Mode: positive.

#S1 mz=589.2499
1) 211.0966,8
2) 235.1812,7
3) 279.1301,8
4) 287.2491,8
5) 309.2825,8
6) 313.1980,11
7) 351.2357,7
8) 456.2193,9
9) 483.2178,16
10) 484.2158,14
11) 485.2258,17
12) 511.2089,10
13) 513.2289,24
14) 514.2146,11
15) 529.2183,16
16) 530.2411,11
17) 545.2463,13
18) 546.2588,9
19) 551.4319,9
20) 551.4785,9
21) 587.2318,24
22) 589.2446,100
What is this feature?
Best ion formula, uncertain: C35H33N4O5+. This scan alone may not settle the call. Estimated probability 0.54. It comes off at 611 s.
Candidates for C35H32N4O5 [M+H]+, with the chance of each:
C=Cc1c(C)c2cc3nc(c4c5[nH]c(cc6nc(cc1[nH]2)C(C)=C6CC)c(C)c5C(=O)C4C(=O)OC)C(C=CC(=O)O)=C3C: 0.17
other: 0.83
Peak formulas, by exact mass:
m/z 456.2193 C29H30NO4+
m/z 484.2158 C30H30NO5+
m/z 485.2258 C33H29N2O2+
m/z 511.2089 C33H27N4O2+ (loss of C2H6O3)
m/z 513.2289 C33H29N4O2+ (loss of C2H4O3)
m/z 514.2146 C33H28N3O3+ (loss of C2H5NO2)
m/z 529.2183 C33H29N4O3+ (loss of C2H4O2)
m/z 530.2411 C34H32N3O3+ (loss of CHNO2)
m/z 589.2446 precursor

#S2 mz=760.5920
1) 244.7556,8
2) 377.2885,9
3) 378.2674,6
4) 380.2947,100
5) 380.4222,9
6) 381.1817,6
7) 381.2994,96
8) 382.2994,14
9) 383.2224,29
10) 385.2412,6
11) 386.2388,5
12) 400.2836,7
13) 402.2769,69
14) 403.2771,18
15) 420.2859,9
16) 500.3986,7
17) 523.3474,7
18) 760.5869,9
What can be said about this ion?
Best ion formula, uncertain: C42H83NO8P+. This scan alone may not settle the call. Estimated probability 0.63. It comes off at 626 s.
Peak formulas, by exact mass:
m/z 380.4222 C26H54N+
m/z 381.2994 C23H41O4+
m/z 420.2859 C21H43NO5P+
m/z 760.5869 precursor

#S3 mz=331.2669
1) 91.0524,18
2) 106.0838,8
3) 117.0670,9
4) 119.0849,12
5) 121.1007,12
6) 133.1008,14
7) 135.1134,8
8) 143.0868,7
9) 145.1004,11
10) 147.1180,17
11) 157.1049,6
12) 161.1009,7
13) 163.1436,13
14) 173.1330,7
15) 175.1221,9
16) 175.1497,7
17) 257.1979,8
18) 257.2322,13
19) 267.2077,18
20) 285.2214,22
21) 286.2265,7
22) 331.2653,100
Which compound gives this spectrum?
Best ion formula, uncertain: C22H35O2+. This scan alone may not settle the call. Estimated probability 0.88. It comes off at 641 s.
Peak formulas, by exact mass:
m/z 91.0524 C7H7+
m/z 119.0849 C9H11+
m/z 121.1007 C9H13+
m/z 133.1008 C10H13+
m/z 143.0868 C11H11+
m/z 145.1004 C11H13+
m/z 147.1180 C11H15+
m/z 173.1330 C13H17+
m/z 175.1497 C13H19+
m/z 267.2077 C20H27+ (loss of C2H8O2)
m/z 285.2214 C20H29O+ (loss of C2H6O)
m/z 331.2653 precursor

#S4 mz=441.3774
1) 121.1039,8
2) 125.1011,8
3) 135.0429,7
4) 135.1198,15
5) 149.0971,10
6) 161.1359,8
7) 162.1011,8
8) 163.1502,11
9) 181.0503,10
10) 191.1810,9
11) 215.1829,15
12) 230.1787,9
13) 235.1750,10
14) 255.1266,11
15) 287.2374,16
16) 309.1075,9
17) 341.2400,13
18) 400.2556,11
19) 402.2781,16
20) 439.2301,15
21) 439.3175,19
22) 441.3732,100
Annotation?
Best ion formula, uncertain: C30H49O2+. This scan alone may not settle the call. It comes off at 651 s.

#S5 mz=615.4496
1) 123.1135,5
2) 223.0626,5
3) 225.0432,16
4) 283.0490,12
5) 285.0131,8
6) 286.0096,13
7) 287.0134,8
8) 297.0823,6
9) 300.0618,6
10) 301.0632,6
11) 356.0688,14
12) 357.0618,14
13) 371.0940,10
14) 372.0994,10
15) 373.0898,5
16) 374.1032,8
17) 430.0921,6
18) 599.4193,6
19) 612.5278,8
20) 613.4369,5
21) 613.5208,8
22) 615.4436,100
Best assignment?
Reads as siloxane background ion. This scan alone may not settle the call. Estimated probability 0.92. It comes off at 660 s.

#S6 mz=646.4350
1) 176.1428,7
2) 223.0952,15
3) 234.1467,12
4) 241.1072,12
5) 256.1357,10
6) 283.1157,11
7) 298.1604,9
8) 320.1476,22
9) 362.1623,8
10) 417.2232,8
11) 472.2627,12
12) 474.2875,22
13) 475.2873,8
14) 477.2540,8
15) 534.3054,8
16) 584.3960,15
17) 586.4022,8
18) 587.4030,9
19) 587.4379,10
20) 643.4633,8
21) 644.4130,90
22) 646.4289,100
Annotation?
Best ion formula, uncertain: C35H61NNaO8+. This scan alone may not settle the call. Estimated probability 0.52. It comes off at 665 s.
Peak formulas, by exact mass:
m/z 256.1357 C16H18NO2+
m/z 417.2232 C22H34NaO6+
m/z 472.2627 C25H39NNaO6+
m/z 474.2875 C25H41NNaO6+
m/z 534.3054 C27H45NNaO8+
m/z 586.4022 C33H57NNaO6+ (loss of C2H4O2)
m/z 646.4289 precursor

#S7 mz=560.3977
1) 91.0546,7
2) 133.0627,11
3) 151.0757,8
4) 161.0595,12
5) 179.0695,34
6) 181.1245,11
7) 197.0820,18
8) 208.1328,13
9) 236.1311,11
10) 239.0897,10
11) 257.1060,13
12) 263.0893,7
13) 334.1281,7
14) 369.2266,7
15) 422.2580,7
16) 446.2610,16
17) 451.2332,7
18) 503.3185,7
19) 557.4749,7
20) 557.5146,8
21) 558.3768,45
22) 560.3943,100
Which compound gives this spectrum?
Best ion formula, uncertain: C31H55NNaO6+. This scan alone may not settle the call. Estimated probability 0.52. It comes off at 665 s.
Peak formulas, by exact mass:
m/z 91.0546 C7H7+
m/z 133.0627 C7H10NaO+
m/z 151.0757 C9H11O2+
m/z 161.0595 C10H9O2+
m/z 181.1245 C11H17O2+
m/z 197.0820 C10H13O4+
m/z 334.1281 C15H21NNaO6+
m/z 560.3943 precursor

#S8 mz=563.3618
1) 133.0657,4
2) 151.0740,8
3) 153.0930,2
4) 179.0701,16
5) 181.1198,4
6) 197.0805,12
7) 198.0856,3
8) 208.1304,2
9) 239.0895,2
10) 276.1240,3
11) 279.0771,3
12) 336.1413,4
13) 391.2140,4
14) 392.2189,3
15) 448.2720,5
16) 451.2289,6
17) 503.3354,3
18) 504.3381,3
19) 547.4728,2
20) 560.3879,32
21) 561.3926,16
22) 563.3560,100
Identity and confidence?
Best ion formula, uncertain: C30H52NaO8+. It comes off at 667 s.

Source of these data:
Species: Cyanobacteria
Mass spectrometer: maXis
Preparation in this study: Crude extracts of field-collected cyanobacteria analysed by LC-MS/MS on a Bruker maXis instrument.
Method: maXis LC-MS/MS
Material: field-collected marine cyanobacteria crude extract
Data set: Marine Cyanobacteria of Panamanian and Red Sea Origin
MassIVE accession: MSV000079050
